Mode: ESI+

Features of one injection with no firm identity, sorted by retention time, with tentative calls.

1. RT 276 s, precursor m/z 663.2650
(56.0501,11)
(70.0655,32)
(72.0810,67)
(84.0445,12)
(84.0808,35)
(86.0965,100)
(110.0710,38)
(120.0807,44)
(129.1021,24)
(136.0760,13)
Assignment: By mass alone: 136.0760 C8H10NO+, 129.1021 C6H13N2O+, 120.0807 C8H10N+, 110.0710 C5H8N3+, 86.0965 C5H12N+, 84.0808 C5H10N+, 84.0445 C4H6NO+, 72.0810 C4H10N+, 70.0655 C4H8N+.

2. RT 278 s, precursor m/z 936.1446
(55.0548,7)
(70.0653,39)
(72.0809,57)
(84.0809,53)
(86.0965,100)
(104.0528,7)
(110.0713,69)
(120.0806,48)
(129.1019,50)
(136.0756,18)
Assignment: By mass alone: 136.0756 C8H10NO+, 129.1019 C6H13N2O+, 120.0806 C8H10N+, 110.0713 C5H8N3+, 86.0965 C5H12N+, 84.0809 C5H10N+, 72.0809 C4H10N+, 70.0653 C4H8N+, 55.0548 C4H7+.

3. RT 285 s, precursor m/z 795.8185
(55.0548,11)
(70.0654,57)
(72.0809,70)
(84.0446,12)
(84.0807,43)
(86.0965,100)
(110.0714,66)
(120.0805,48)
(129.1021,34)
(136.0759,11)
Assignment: By mass alone: 136.0759 C8H10NO+, 129.1021 C6H13N2O+, 120.0805 C8H10N+, 110.0714 C5H8N3+, 86.0965 C5H12N+, 84.0807 C5H10N+, 84.0446 C4H6NO+, 72.0809 C4H10N+, 70.0654 C4H8N+, 55.0548 C4H7+.

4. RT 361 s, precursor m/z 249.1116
(55.0549,8) <C4H7+>
(57.0343,25) <C3H5O+>
(69.0343,24) <C4H5O+>
(83.0493,41) <C5H7O+>
(85.0289,27) <C4H5O2+>
(105.0700,9) <C8H9+>
(111.0439,100) <C6H7O2+>
(119.0494,6) <C8H7O+>
(121.0657,8) <C8H9O+>
(226.9546,7)
Assignment: Ion formula probably C14H17O4+. A better scan would help confirm this. (p = 0.81)

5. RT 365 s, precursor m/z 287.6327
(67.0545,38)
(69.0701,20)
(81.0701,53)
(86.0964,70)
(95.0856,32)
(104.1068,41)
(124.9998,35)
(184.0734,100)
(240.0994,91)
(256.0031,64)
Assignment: By mass alone: 86.0964 C5H12N+, 81.0701 C6H9+, 69.0701 C5H9+, 67.0545 C5H7+.

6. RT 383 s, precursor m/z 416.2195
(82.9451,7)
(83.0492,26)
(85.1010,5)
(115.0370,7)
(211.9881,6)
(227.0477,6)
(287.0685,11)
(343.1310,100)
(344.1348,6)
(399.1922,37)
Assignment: Neutral losses: NH3 to 399.1922. By mass alone: 85.1010 C6H13+, 83.0492 C5H7O+. Ranked ion formulas (unconfirmed): C25H31NNaO3+, score 0.13.

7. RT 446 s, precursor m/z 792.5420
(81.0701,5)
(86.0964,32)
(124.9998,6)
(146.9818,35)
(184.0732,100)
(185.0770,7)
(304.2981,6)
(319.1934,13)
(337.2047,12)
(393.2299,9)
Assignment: By mass alone: 86.0964 C5H12N+, 81.0701 C6H9+.

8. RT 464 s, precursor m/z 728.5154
(57.0703,13) <C4H9+>
(71.0857,6) <C5H11+>
(85.1014,4) <C6H13+>
(86.0964,46) <C5H12N+>
(146.9818,100) <C2H5NaO4P+>
(184.0733,50)
(523.4700,5)
(544.5011,5)
(545.4545,12)
(668.4953,4)
Assignment: C38H76NNaO8P+; most likely C38H76NO8P as [M+Na]+. No structure assigned. Class: Glycerophospholipids. (p = 0.88)
